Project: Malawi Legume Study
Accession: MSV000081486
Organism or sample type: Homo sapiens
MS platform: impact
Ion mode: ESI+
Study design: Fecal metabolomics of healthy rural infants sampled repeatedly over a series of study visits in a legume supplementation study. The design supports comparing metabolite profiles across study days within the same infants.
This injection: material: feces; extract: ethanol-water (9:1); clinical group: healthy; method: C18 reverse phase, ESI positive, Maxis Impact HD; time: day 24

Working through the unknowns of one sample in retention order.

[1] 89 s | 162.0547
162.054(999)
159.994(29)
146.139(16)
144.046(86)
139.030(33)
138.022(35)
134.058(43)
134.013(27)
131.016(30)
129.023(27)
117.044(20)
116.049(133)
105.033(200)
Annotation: C9H8NO2+; most likely C9H7NO2 as [M+H]+. No structure assigned. This scan alone may not settle the call. Estimated probability 0.76.
Peak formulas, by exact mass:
  105.033 C7H5O+ (C2H3NO lost)
  116.049 C8H6N+ (CH2O2 lost)
  162.054 precursor
Candidates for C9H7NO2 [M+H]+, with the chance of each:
  quinoline-2,6-diol, Oc1ccc2nc(O)ccc2c1 20%
  Quinoline-4,8-diol, Oc1ccnc2c(O)cccc12 8%
  2,8-Quinolinediol, O=c1ccc2cccc(O)c2[nH]1 7%
  other 65%

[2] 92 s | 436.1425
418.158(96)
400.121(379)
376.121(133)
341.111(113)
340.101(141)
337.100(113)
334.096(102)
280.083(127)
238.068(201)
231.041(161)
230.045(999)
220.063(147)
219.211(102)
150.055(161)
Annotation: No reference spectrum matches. Formula candidates: C21H26NO7S+ (80% of fragment height). Precursor loses 2 H2O to 400.121, C2H4O2 to 376.121.

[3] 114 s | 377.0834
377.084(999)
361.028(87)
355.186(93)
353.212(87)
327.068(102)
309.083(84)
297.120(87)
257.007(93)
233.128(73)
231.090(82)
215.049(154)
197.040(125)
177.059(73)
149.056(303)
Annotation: Tentative composition C16H18NaO9+. This scan alone may not settle the call.

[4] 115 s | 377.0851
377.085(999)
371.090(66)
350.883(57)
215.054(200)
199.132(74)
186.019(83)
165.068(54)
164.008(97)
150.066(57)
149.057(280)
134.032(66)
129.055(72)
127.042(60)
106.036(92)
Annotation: C16H18NaO9+; most likely C16H18O9 as [M+Na]+. No structure assigned. This scan alone may not settle the call. Estimated probability 0.78.
Peak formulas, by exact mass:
  129.055 C6H9O3+
  149.057 C7H10NaO2+
  377.085 precursor
Candidates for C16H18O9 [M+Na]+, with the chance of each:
  Chlorogenic Acid, O=C(C=Cc1ccc(O)c(O)c1)OC1CC(O)(C(=O)O)CC(O)C1O 16%
  other 84%

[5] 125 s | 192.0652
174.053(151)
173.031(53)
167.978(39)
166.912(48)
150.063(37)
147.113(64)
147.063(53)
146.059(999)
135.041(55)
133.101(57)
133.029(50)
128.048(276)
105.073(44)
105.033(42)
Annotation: Tentatively (2-oxo-2,3-dihydro-1H-indol-3-yl)acetic acid, O=C(O)CC1C(O)=Nc2ccccc21 (C10H9NO3, [M+H]+). This scan alone may not settle the call. Estimated probability 0.55.
Peak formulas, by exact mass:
  105.033 C7H5O+ (C3H5NO2 lost)
  128.048 C9H6N+ (CH2O2 + H2O lost)
  133.029 C8H5O2+ (C2H5NO lost)
  146.059 C9H8NO+ (CH2O2 lost)
Candidates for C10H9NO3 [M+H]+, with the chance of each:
  (2-oxo-2,3-dihydro-1H-indol-3-yl)acetic acid, O=C(O)CC1C(O)=Nc2ccccc21 55%
  5-hydroxyindole-3-acetic acid, O=C(O)Cc1c[nH]c2ccc(O)cc12 4%
  other 41%

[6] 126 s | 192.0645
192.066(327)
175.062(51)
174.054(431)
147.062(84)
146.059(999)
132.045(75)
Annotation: Likely (2-oxo-2,3-dihydro-1H-indol-3-yl)acetic acid, O=C(O)CC1C(O)=Nc2ccccc21 (C10H9NO3, [M+H]+). Class: Indoles and derivatives. Estimated probability 0.78.
Peak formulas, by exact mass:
  132.045 C8H6NO+ (*C1C(O)=Nc2ccccc21)
  146.059 C9H8NO+ (CH2O2 lost)
  174.054 C10H8NO2+ (H2O lost)
  192.066 precursor
Candidates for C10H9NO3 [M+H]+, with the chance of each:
  (2-oxo-2,3-dihydro-1H-indol-3-yl)acetic acid, O=C(O)CC1C(O)=Nc2ccccc21 78%
  4-hydroxy-1,2-dihydroquinoline-2-carboxylic acid, O=C(O)C1C=C(O)c2ccccc2N1 3%
  other 19%

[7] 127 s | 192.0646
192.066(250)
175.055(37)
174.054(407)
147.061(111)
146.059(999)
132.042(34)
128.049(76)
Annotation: Likely (2-oxo-2,3-dihydro-1H-indol-3-yl)acetic acid, O=C(O)CC1C(O)=Nc2ccccc21 (C10H9NO3, [M+H]+). Class: Indoles and derivatives. Estimated probability 0.78.
Peak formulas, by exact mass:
  128.049 C9H6N+ (CH2O2 + H2O lost)
  146.059 C9H8NO+ (CH2O2 lost)
  174.054 C10H8NO2+ (H2O lost)
  192.066 precursor
Candidates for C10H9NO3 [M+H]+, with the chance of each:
  (2-oxo-2,3-dihydro-1H-indol-3-yl)acetic acid, O=C(O)CC1C(O)=Nc2ccccc21 78%
  4-hydroxy-1,2-dihydroquinoline-2-carboxylic acid, O=C(O)C1C=C(O)c2ccccc2N1 3%
  other 19%

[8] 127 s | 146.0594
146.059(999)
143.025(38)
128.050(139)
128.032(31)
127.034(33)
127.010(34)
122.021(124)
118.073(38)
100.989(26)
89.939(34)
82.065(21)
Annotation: Tentative composition C9H8NO+. Possibly formed in the source.

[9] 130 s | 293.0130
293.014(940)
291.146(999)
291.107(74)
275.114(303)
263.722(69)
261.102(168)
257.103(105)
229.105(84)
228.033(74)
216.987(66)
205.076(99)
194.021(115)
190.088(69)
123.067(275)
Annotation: Tentative composition C9H10N4NaO2S2+. This scan alone may not settle the call. Some main peaks are unassigned, so the spectrum may be mixed.

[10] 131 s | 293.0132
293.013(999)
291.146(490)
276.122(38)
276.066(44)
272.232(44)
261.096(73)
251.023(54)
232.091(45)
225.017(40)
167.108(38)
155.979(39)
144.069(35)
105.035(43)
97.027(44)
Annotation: Tentative composition C9H10N4NaO2S2+. This scan alone may not settle the call.

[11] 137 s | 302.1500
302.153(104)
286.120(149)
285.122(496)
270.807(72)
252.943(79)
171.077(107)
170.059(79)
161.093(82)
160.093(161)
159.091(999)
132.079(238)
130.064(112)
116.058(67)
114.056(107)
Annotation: [M+H]+ of C16H19N3O3; probably trp-pro, NC(Cc1c[nH]c2ccccc12)C(=O)N1CCCC1C(=O)O or a near isomer. Class: Carboxylic acids and derivatives. Estimated probability 0.84.
Peak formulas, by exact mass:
  114.056 C5H8NO2+ (C11H12N2O lost)
  130.064 C9H8N+ (C7H12N2O3 lost)
  159.091 C10H11N2+ (C6H9NO3 lost)
  170.059 C11H8NO+ (C5H12N2O2 lost)
  171.077 C7H11N2O3+ (C9H9N lost)
  285.122 C16H17N2O3+ (NH3 lost)
  286.120 C15H16N3O3+ (CH4 lost)
  302.153 precursor
Candidates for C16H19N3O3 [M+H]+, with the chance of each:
  trp-pro, NC(Cc1c[nH]c2ccccc12)C(=O)N1CCCC1C(=O)O 84%
  other 16%

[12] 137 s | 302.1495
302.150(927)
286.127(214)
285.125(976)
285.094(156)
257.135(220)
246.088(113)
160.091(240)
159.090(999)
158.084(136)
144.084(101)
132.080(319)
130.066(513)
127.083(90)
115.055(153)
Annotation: C16H20N3O3+; most likely C16H19N3O3 as [M+H]+. No structure assigned. Class: Carboxylic acids and derivatives. Estimated probability 0.86.
Peak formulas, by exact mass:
  115.055 C9H7+ (C7H13N3O3 lost)
  130.066 C9H8N+ (C7H12N2O3 lost)
  132.080 C9H10N+ (C7H10N2O3 lost)
  246.088 C12H12N3O3+ (C4H8 lost)
  285.125 C16H17N2O3+ (NH3 lost)
  302.150 precursor
Candidates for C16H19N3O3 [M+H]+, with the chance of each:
  trp-pro, NC(Cc1c[nH]c2ccccc12)C(=O)N1CCCC1C(=O)O 21%
  other 79%

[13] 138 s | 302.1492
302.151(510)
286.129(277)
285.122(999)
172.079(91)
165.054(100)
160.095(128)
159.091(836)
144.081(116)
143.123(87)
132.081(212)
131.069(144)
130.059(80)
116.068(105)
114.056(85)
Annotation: [M+H]+ of C16H19N3O3; probably trp-pro, NC(Cc1c[nH]c2ccccc12)C(=O)N1CCCC1C(=O)O or a near isomer. Class: Carboxylic acids and derivatives. Estimated probability 0.79.
Peak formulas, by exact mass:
  114.056 C5H8NO2+ (C11H12N2O lost)
  132.081 C9H10N+ (C7H10N2O3 lost)
  144.081 C10H10N+ (C6H10N2O3 lost)
  159.091 C10H11N2+ (C6H9NO3 lost)
  165.054 C9H9O3+ (C7H11N3 lost)
  285.122 C16H17N2O3+ (NH3 lost)
  302.151 precursor
Candidates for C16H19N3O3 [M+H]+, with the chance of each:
  trp-pro, NC(Cc1c[nH]c2ccccc12)C(=O)N1CCCC1C(=O)O 79%
  NC(Cc1cc2ccccc2[nH]1)C(=O)N1CCCC1C(=O)O 12%
  other 9%

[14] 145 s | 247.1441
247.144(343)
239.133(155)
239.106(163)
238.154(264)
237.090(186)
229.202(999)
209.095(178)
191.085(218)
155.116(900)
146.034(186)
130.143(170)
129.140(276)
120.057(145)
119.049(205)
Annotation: Tentative composition C14H19N2O2+. This scan alone may not settle the call. Some main peaks are unassigned, so the spectrum may be mixed.

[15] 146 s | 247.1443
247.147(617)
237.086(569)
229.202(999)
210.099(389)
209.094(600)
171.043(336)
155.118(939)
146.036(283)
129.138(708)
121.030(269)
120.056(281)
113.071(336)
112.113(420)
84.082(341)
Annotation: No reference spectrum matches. No formula scored well. Small ions: 113.071 C5H9N2O+, 112.113 C7H14N+.
